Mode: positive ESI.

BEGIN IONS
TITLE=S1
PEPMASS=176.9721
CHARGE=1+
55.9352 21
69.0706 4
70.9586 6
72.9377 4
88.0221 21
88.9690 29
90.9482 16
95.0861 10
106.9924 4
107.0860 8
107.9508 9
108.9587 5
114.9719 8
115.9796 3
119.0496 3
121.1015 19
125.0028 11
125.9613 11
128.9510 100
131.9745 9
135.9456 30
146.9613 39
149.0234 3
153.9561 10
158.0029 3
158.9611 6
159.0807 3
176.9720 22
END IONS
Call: Reads as inorganic or metal-containing ion. (p = 0.80). RT 243 s.

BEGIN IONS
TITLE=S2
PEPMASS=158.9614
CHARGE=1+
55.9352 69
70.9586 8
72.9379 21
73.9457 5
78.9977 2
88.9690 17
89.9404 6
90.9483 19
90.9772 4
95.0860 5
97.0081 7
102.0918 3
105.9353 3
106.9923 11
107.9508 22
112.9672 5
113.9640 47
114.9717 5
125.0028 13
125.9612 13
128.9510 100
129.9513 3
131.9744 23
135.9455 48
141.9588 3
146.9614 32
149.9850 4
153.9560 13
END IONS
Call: Reads as inorganic or metal-containing ion. (p = 0.80). RT 243 s.

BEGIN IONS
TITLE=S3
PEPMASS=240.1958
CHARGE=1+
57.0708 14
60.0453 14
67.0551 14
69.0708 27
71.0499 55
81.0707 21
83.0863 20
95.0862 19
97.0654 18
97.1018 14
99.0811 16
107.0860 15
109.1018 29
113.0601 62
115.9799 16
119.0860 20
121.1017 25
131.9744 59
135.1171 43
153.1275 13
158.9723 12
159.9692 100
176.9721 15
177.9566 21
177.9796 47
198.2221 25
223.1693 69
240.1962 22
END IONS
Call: Losses from the precursor: NH3 to 223.1693. Best ion formula, uncertain: C14H26NO2+. (p = 0.73). RT 243 s.

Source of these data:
Instrument: Q Exactive
Study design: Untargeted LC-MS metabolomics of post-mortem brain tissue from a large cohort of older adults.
Run type: blank
Study: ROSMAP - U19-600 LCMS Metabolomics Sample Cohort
